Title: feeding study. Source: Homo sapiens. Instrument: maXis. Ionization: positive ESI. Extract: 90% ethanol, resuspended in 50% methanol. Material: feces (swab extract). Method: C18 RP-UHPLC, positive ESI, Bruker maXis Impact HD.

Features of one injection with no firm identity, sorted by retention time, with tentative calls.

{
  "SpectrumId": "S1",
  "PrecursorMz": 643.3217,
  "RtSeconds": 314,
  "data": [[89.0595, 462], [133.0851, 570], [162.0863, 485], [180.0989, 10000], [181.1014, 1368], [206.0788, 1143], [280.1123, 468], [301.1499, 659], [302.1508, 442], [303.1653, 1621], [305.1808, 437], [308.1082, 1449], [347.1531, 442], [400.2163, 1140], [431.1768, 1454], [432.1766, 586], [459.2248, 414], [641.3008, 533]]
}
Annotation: Formula: undetermined. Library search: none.

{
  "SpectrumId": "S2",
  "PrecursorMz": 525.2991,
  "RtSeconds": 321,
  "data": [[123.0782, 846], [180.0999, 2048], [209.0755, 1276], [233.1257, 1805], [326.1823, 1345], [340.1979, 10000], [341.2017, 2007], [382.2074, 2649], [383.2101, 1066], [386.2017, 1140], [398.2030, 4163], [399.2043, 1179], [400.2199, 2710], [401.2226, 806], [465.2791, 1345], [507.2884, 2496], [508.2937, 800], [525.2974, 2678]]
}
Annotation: Neutral losses: H2O to 507.2884, C2H4O2 to 465.2791. Formula: undetermined. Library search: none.

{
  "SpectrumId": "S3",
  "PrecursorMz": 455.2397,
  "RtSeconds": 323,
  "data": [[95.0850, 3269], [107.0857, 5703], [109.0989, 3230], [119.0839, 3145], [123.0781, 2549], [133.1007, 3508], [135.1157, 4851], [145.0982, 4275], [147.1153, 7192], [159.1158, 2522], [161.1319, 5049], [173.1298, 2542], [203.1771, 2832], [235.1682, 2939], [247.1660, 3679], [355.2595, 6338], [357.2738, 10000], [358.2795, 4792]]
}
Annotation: Ion formula probably C22H35N2O8+. The call may need more than this one scan. Estimated probability 0.51.
Fragment ions: 355.2595: C19H35N2O4+; 247.1660: C11H23N2O4+; 235.1682: C15H23O2+; 203.1771: C10H23N2O2+; 173.1298: C8H17N2O2+; 161.1319: C12H17+; 159.1158: C12H15+; 147.1153: C11H15+; 145.0982: C6H13N2O2+; 135.1157: C10H15+; 133.1007: C10H13+; 119.0839: C9H11+; 107.0857: C8H11+; 95.0850: C7H11+

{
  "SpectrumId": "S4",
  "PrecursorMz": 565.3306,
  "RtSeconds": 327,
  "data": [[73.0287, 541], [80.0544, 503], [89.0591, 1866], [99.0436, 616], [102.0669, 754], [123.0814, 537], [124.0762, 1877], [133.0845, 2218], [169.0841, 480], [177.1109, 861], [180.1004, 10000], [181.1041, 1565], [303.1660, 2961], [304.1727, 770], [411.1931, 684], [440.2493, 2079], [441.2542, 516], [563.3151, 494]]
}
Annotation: Ion formula probably C33H45N2O6+. The call may need more than this one scan. Estimated probability 0.51.
Fragment ions: 411.1931: C23H27N2O5+; 180.1004: C10H14NO2+; 124.0762: C7H10NO+; 99.0436: C5H7O2+; 73.0287: C3H5O2+

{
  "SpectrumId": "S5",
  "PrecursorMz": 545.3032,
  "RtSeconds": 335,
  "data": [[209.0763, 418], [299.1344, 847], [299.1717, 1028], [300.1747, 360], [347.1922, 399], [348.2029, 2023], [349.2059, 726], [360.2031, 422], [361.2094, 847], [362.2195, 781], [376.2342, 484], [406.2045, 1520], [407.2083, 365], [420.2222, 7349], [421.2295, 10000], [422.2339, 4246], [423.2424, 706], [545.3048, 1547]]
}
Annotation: Ranked ion formulas (unconfirmed): C30H45N2O5S+, score 0.12. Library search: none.

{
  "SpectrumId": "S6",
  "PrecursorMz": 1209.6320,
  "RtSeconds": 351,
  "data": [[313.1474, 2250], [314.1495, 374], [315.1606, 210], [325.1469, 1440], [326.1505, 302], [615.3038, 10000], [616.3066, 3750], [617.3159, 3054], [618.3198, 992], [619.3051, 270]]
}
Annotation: Ion formula probably C66H88N8NaO12+. The selected precursor is its M+2 isotope peak.

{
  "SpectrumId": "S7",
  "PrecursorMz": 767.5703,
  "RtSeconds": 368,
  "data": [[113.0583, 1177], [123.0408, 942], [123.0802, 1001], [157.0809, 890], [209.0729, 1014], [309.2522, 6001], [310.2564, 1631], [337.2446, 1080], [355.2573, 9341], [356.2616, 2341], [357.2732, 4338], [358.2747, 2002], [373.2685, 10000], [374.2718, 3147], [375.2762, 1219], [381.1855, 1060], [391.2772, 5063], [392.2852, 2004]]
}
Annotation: Ion formula probably C48H77O7+. The selected precursor is its M+2 isotope peak.

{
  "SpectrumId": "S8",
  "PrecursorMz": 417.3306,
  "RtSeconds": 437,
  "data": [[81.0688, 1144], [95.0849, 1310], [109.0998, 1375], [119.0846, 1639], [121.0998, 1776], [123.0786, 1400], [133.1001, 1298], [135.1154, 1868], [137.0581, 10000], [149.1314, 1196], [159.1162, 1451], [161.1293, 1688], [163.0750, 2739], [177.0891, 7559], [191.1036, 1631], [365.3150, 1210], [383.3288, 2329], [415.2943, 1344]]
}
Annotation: Ranked ion formulas (unconfirmed): C22H45N2O5+, score 0.20. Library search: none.

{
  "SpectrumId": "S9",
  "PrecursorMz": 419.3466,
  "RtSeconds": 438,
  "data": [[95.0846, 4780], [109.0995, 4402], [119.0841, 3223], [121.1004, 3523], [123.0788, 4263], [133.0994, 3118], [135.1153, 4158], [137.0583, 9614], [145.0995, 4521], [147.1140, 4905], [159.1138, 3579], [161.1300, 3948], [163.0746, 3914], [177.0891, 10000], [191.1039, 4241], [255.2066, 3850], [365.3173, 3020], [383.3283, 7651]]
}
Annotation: Neutral losses: 2 H2O to 383.3283, 3 H2O to 365.3173. Formula: undetermined. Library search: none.

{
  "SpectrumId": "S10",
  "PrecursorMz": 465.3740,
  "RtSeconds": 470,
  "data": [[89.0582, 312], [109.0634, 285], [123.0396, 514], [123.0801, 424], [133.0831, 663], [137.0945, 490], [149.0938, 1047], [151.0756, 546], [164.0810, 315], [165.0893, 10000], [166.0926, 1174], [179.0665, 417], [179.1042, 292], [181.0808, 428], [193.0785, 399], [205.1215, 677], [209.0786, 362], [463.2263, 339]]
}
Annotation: Ion formula probably C25H53O7+. This scan alone may not settle the call. Estimated probability 0.66.
Chance of each structure for C25H52O7 [M+H]+: CCCCCCCCCCCCCOCCOCCOCCOCCOCCOCCO: 31%; CC(C)CCCCCCCCCCOCCOCCOCCOCCOCCOCCO: 3%; other: 66%
Fragment ions: 205.1215: C13H17O2+; 165.0893: C10H13O2+; 151.0756: C9H11O2+; 137.0945: C9H13O+

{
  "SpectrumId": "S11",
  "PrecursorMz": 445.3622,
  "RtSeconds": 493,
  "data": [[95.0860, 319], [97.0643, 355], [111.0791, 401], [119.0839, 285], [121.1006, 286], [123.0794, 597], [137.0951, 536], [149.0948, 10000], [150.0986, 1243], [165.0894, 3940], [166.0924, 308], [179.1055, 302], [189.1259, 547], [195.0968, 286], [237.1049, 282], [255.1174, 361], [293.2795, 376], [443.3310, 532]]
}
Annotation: Ranked ion formulas (unconfirmed): C24H49N2O5+, score 0.31. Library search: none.

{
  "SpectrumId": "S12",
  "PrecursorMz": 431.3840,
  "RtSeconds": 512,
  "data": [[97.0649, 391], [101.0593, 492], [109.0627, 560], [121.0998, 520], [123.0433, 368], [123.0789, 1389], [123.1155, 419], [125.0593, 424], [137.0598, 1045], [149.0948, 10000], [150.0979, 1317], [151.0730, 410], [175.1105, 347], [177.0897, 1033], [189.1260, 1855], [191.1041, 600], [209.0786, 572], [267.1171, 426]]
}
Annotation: Ranked ion formulas (unconfirmed): C29H51O2+, score 0.21. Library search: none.

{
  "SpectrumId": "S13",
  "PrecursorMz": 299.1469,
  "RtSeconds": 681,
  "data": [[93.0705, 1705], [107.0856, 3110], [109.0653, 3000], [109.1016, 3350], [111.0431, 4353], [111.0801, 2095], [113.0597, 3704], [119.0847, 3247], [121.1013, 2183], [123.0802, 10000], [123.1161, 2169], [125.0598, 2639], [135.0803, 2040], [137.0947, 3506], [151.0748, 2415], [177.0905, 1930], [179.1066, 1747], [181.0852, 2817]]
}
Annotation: Ion formula probably C15H23O6+. Estimated probability 0.75.
Fragment ions: 181.0852: C10H13O3+; 179.1066: C11H15O2+; 177.0905: C11H13O2+; 151.0748: C9H11O2+; 137.0947: C9H13O+; 135.0803: C9H11O+; 125.0598: C7H9O2+; 123.1161: C9H15+; 121.1013: C9H13+; 119.0847: C9H11+; 113.0597: C6H9O2+; 111.0801: C7H11O+; 111.0431: C6H7O2+; 109.1016: C8H13+; 109.0653: C7H9O+; 107.0856: C8H11+; 93.0705: C7H9+
